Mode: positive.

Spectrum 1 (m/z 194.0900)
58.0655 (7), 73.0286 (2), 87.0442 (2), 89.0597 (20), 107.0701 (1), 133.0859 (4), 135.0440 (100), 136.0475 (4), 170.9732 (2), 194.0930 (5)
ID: Small ions: 89.0597 C4H9O2+, 58.0655 C3H8N+. Often a marker: 89.0597 (polyethylene glycol unit); isomers are possible. It comes off at 53 s.

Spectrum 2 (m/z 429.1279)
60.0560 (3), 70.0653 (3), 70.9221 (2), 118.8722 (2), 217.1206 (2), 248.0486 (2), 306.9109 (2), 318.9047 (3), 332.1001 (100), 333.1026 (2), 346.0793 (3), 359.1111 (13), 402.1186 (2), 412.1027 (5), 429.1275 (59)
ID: Candidate ion formulas, none certain: C13H25N4O10S+ 0.69. Assuming C13H25N4O10S+: assigned ions: 412.1027 C13H22N3O10S+, 359.1111 C11H23N2O9S+, 332.1001 C10H22NO9S+. It comes off at 69 s.

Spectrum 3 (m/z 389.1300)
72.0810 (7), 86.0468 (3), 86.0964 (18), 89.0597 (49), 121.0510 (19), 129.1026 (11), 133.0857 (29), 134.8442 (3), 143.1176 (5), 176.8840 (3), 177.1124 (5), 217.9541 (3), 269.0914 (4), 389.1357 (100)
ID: Candidate ion formulas, none certain: C14H21N4O9+ 0.56. If right, neutral C14H20N4O9, [M+H]+. Assuming C14H21N4O9+: assigned ions: 143.1176 C7H15N2O+, 133.0857 C6H13O3+, 129.1026 C6H13N2O+, 121.0510 C5H5N4+, 89.0597 C4H9O2+, 86.0964 C5H12N+, 72.0810 C4H10N+. It comes off at 72 s.

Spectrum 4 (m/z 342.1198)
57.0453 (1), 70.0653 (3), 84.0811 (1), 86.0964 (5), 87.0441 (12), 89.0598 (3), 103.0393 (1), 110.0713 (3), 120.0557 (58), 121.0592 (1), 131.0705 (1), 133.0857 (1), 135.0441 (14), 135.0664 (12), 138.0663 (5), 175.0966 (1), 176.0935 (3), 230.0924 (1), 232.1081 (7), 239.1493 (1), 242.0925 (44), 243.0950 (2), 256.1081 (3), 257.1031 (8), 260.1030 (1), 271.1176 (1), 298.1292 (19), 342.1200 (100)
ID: [M+H]+ of C16H15N5O4; best candidate, uncertain: CNC1=NC(=Nc2nc(Cc3ccc4c(c3)OCO4)cn2C)C(=O)O1. Class: Carboxylic acids and derivatives. (p = 0.54). It comes off at 82 s.
Peaks:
m/z 70.0653 C4H8N+
m/z 87.0441 C4H7O2+
m/z 110.0713 C5H8N3+
m/z 120.0557 C6H6N3+
m/z 135.0441 C8H7O2+
m/z 135.0664 C6H7N4+
m/z 138.0663 C6H8N3O+
m/z 176.0935 C8H10N5+
m/z 232.1081 C12H14N3O2+
m/z 242.0925 C13H12N3O2+
m/z 256.1081 C14H14N3O2+
m/z 257.1031 C13H13N4O2+
m/z 298.1292 C15H16N5O2+
m/z 342.1200 precursor
Ranked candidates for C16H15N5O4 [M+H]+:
54% CNC1=NC(=Nc2nc(Cc3ccc4c(c3)OCO4)cn2C)C(=O)O1
11% clathridine A, CN1C(=O)N=C(Nc2nc(Cc3ccc4c(c3)OCO4)cn2C)C1=O
35% something else

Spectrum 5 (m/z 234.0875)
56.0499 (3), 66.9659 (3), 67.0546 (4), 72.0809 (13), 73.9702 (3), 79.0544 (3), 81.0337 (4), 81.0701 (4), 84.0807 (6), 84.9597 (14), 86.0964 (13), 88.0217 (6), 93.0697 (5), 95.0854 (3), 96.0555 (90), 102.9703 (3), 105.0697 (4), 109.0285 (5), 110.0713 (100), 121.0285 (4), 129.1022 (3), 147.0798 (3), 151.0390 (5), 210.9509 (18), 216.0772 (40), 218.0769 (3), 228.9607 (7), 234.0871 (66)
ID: Best ion formula, uncertain: C11H12N3O3+. (p = 0.59). It comes off at 86 s.
Peaks:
m/z 81.0701 C6H9+
m/z 93.0697 C7H9+
m/z 96.0555 C4H6N3+
m/z 109.0285 C6H5O2+
m/z 110.0713 C5H8N3+
m/z 121.0285 C7H5O2+
m/z 151.0390 C8H7O3+
m/z 216.0772 C11H10N3O2+
m/z 234.0871 precursor

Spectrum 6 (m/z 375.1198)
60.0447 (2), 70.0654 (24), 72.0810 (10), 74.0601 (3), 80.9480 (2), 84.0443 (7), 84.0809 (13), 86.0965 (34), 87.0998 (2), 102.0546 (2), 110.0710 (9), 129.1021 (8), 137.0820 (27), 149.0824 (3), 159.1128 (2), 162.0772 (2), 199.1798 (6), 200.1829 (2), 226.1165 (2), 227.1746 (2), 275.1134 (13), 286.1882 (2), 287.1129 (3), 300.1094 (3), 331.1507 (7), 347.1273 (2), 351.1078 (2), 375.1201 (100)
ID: Small ions: 159.1128 C7H15N2O2+, 110.0710 C5H8N3+, 102.0546 C4H8NO2+, 86.0965 C5H12N+, 84.0809 C5H10N+, 84.0443 C4H6NO+, 74.0601 C3H8NO+, 72.0810 C4H10N+, 70.0654 C4H8N+, 60.0447 C2H6NO+. Often a marker: 110.0710 (histidine immonium), 86.0965 (leucine or isoleucine immonium), 84.0809 (lysine or pipecolate immonium); isomers are possible. Candidate ion formulas, none certain: C19H15N6O3+ 0.18. It comes off at 92 s.

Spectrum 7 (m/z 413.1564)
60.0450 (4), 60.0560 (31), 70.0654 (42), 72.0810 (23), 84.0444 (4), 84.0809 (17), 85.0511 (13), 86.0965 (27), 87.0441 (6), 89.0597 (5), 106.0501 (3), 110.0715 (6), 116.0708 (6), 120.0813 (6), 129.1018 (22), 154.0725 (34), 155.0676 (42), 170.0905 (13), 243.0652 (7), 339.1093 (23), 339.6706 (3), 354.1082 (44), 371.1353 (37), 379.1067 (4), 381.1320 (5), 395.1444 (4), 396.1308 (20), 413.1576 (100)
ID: Best ion formula, uncertain: C19H21N6O5+. (p = 0.62). It comes off at 92 s.
Peaks:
m/z 60.0450 C2H6NO+
m/z 70.0654 C4H8N+
m/z 72.0810 C4H10N+
m/z 84.0444 C4H6NO+
m/z 84.0809 C5H10N+
m/z 86.0965 C5H12N+
m/z 87.0441 C4H7O2+
m/z 106.0501 C3H8NO3+
m/z 110.0715 C5H8N3+
m/z 116.0708 C5H10NO2+
m/z 120.0813 C8H10N+
m/z 129.1018 C6H13N2O+
m/z 154.0725 C5H8N5O+
m/z 243.0652 C14H11O4+
m/z 339.1093 C17H15N4O4+
m/z 354.1082 C18H16N3O5+
m/z 371.1353 C18H19N4O5+
m/z 381.1320 C18H17N6O4+
m/z 395.1444 C19H19N6O4+
m/z 396.1308 C19H18N5O5+
m/z 413.1576 precursor

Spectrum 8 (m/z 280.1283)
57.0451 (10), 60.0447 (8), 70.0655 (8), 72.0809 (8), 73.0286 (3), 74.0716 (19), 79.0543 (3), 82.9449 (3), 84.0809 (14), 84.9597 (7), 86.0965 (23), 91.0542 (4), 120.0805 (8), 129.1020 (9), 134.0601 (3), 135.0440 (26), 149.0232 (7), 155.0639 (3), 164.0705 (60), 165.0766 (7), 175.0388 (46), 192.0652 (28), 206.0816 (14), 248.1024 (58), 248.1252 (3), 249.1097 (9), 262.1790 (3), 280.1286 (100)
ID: Likely formula C13H17N3O4 ([M+H]+, ion C13H18N3O4+). (p = 0.72). It comes off at 96 s.
Peaks:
m/z 57.0451 C2H5N2+
m/z 60.0447 C2H6NO+
m/z 70.0655 C4H8N+
m/z 72.0809 C4H10N+
m/z 73.0286 C3H5O2+
m/z 79.0543 C6H7+
m/z 84.0809 C5H10N+
m/z 86.0965 C5H12N+
m/z 91.0542 C7H7+
m/z 120.0805 C8H10N+
m/z 129.1020 C6H13N2O+
m/z 134.0601 C8H8NO+
m/z 135.0440 C8H7O2+
m/z 149.0232 C8H5O3+
m/z 164.0705 C9H10NO2+
m/z 175.0388 C10H7O3+
m/z 192.0652 C10H10NO3+
m/z 206.0816 C11H12NO3+
m/z 248.1024 C12H14N3O3+
m/z 249.1097 C12H15N3O3+•
m/z 280.1286 precursor

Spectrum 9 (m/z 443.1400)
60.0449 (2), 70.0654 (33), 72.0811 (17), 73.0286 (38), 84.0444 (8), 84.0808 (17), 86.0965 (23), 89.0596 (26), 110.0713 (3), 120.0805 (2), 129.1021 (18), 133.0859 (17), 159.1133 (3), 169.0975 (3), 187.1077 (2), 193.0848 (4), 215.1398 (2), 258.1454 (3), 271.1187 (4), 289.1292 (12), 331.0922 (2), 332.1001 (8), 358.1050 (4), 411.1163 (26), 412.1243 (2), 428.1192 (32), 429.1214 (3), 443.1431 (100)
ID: Candidate ion formulas, none certain: C17H23N4O10+ 0.50. If right, neutral C17H22N4O10, [M+H]+. Assuming C17H23N4O10+: assigned ions: 411.1163 C16H19N4O9+, 331.0922 C16H15N2O6+, 258.1454 C11H20N3O4+, 215.1398 C10H19N2O3+, 187.1077 C8H15N2O3+, 169.0975 C8H13N2O2+, 159.1133 C7H15N2O2+, 133.0859 C6H13O3+, 129.1021 C6H13N2O+, 120.0805 C8H10N+, 110.0713 C5H8N3+, 89.0596 C4H9O2+, 86.0965 C5H12N+, 84.0808 C5H10N+, 84.0444 C4H6NO+, 73.0286 C3H5O2+, 72.0811 C4H10N+, 70.0654 C4H8N+, 60.0449 C2H6NO+. It comes off at 97 s.

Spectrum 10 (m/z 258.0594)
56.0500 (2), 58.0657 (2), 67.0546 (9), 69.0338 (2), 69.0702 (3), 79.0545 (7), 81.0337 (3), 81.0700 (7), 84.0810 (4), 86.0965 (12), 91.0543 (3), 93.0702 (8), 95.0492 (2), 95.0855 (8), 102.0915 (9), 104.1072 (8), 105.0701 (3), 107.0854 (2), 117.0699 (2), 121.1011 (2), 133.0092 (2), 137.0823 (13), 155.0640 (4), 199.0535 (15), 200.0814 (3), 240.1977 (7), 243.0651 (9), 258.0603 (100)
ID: Small ions: 117.0699 C9H9+, 105.0701 C8H9+, 102.0915 C5H12NO+, 95.0492 C6H7O+, 93.0702 C7H9+, 91.0543 C7H7+, 84.0810 C5H10N+, 81.0337 C5H5O+, 79.0545 C6H7+, 69.0702 C5H9+, 69.0338 C4H5O+, 67.0546 C5H7+, 58.0657 C3H8N+, 56.0500 C3H6N+. Often a marker: 91.0543 (benzyl or tropylium), 84.0810 (lysine or pipecolate immonium); isomers are possible. It comes off at 104 s.

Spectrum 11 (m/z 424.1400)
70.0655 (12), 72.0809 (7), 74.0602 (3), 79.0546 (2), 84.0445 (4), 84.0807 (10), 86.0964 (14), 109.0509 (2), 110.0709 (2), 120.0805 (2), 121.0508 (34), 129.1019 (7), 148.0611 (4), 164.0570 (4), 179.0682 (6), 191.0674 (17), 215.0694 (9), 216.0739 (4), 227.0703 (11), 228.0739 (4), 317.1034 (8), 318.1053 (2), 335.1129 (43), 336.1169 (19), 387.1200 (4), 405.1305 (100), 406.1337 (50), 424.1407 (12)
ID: Small ions: 121.0508 C5H5N4+, 86.0964 C5H12N+, 84.0807 C5H10N+, 72.0809 C4H10N+, 70.0655 C4H8N+. It comes off at 104 s.

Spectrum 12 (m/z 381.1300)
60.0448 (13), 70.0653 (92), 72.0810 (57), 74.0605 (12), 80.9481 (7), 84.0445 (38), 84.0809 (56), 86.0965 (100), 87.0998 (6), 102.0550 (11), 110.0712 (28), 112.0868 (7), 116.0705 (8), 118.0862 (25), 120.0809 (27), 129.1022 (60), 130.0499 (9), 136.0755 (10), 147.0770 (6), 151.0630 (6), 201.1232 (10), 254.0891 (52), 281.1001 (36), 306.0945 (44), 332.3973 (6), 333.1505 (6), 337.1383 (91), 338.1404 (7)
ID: Small ions: 130.0499 C5H8NO3+, 129.1022 C6H13N2O+, 120.0809 C8H10N+, 118.0862 C5H12NO2+, 116.0705 C5H10NO2+, 112.0868 C5H10N3+, 110.0712 C5H8N3+, 102.0550 C4H8NO2+, 86.0965 C5H12N+, 84.0809 C5H10N+, 84.0445 C4H6NO+, 74.0605 C3H8NO+, 72.0810 C4H10N+, 70.0653 C4H8N+, 60.0448 C2H6NO+. Often a marker: 120.0809 (phenylalanine immonium), 110.0712 (histidine immonium), 86.0965 (leucine or isoleucine immonium); isomers are possible. It comes off at 104 s.

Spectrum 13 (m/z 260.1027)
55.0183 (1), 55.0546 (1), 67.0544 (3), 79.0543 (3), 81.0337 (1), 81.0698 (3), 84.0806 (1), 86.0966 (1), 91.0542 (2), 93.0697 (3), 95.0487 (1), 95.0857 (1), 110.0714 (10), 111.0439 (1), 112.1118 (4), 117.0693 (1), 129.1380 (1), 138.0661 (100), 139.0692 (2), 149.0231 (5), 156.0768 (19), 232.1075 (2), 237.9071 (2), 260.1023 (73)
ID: Best ion formula, uncertain: C13H14N3O3+. (p = 0.68). It comes off at 108 s.
Peaks:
m/z 110.0714 C5H8N3+
m/z 138.0661 C6H8N3O+
m/z 149.0231 C8H5O3+
m/z 156.0768 C6H10N3O2+
m/z 260.1023 precursor

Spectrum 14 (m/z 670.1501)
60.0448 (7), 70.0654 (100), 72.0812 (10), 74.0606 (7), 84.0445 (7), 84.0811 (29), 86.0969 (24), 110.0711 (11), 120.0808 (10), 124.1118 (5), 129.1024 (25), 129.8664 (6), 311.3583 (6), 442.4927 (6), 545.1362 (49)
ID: Small ions: 129.1024 C6H13N2O+, 124.1118 C8H14N+, 120.0808 C8H10N+, 110.0711 C5H8N3+, 86.0969 C5H12N+, 84.0811 C5H10N+, 84.0445 C4H6NO+, 74.0606 C3H8NO+, 72.0812 C4H10N+, 70.0654 C4H8N+, 60.0448 C2H6NO+. Often a marker: 86.0969 (leucine or isoleucine immonium), 84.0811 (lysine or pipecolate immonium), 70.0654 (proline immonium); isomers are possible. It comes off at 112 s.

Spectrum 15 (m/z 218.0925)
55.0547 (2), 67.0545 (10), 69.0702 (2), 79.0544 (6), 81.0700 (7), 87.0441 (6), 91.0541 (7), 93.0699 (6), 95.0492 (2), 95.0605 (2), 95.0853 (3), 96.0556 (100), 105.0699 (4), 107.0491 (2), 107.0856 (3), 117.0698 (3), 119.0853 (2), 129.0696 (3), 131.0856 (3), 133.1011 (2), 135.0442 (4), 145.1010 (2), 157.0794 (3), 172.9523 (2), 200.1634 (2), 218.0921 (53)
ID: Best ion formula, uncertain: C11H12N3O2+. (p = 0.59). It comes off at 113 s.
Peaks:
m/z 67.0545 C5H7+
m/z 79.0544 C6H7+
m/z 81.0700 C6H9+
m/z 87.0441 C4H7O2+
m/z 91.0541 C7H7+
m/z 93.0699 C7H9+
m/z 96.0556 C4H6N3+
m/z 105.0699 C8H9+
m/z 218.0921 precursor

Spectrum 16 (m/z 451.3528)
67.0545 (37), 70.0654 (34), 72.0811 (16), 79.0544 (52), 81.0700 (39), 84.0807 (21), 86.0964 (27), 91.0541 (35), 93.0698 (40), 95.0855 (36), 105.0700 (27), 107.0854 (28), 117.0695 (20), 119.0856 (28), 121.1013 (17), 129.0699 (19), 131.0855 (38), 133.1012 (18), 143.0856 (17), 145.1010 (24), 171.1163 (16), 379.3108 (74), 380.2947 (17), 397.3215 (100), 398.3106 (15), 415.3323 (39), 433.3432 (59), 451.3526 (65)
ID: Best ion formula, uncertain: C26H47N2O4+. The call may need more than this one scan. (p = 0.52). It comes off at 115 s.
Peaks:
m/z 67.0545 C5H7+
m/z 70.0654 C4H8N+
m/z 72.0811 C4H10N+
m/z 79.0544 C6H7+
m/z 81.0700 C6H9+
m/z 84.0807 C5H10N+
m/z 86.0964 C5H12N+
m/z 91.0541 C7H7+
m/z 93.0698 C7H9+
m/z 95.0855 C7H11+
m/z 105.0700 C8H9+
m/z 107.0854 C8H11+
m/z 117.0695 C9H9+
m/z 119.0856 C9H11+
m/z 121.1013 C9H13+
m/z 129.0699 C10H9+
m/z 131.0855 C10H11+
m/z 133.1012 C10H13+
m/z 143.0856 C11H11+
m/z 145.1010 C11H13+
m/z 171.1163 C13H15+
m/z 379.3108 C26H39N2+
m/z 380.2947 C26H38NO+
m/z 397.3215 C26H41N2O+
m/z 415.3323 C26H43N2O2+
m/z 433.3432 C26H45N2O3+
m/z 451.3526 precursor

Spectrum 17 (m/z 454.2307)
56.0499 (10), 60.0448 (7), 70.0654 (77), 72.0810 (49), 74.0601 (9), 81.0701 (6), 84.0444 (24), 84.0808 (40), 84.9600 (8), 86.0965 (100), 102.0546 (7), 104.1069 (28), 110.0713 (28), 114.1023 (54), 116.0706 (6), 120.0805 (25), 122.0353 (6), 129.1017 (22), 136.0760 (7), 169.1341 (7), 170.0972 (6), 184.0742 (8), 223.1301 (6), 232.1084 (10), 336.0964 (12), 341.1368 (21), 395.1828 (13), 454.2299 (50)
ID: Small ions: 170.0972 C12H12N+, 169.1341 C9H17N2O+, 136.0760 C8H10NO+, 120.0805 C8H10N+, 116.0706 C5H10NO2+, 114.1023 C5H12N3+, 110.0713 C5H8N3+, 104.1069 C5H14NO+, 102.0546 C4H8NO2+, 86.0965 C5H12N+, 84.0808 C5H10N+, 84.0444 C4H6NO+, 81.0701 C6H9+, 74.0601 C3H8NO+, 72.0810 C4H10N+, 70.0654 C4H8N+, 60.0448 C2H6NO+, 56.0499 C3H6N+. Often a marker: 120.0805 (phenylalanine immonium), 110.0713 (histidine immonium), 104.1069 (choline); isomers are possible. It comes off at 115 s.

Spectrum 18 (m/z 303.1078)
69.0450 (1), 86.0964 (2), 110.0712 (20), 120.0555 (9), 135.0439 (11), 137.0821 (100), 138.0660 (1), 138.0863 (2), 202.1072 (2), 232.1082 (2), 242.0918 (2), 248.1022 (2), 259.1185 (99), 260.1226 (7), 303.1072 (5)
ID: Neutral losses: CO2 to 259.1185. Candidate ion formulas, none certain: C14H15N4O4+ 0.77. If right, neutral C14H14N4O4, [M+H]+. Assuming C14H15N4O4+: peaks explained: 259.1185 C13H15N4O2+, 137.0821 C6H9N4+, 135.0439 C8H7O2+, 120.0555 C6H6N3+, 110.0712 C5H8N3+. It comes off at 115 s.

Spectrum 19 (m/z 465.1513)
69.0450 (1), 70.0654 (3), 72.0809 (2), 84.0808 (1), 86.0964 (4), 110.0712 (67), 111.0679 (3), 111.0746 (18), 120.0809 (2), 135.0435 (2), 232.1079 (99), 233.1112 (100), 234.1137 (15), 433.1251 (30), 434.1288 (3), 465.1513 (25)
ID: Neutral losses: CH4O to 433.1251. Small ions: 110.0712 C5H8N3+. Often a marker: 110.0712 (histidine immonium); isomers are possible. It comes off at 116 s.

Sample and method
Source given for the study: environmental samples
Mass spectrometer: Q Exactive
Study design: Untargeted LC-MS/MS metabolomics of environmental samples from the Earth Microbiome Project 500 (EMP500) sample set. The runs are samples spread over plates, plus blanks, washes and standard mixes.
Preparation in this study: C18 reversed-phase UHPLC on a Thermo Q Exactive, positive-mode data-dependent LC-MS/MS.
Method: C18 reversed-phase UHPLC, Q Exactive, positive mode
Dataset: EMP 500 Metabolomics
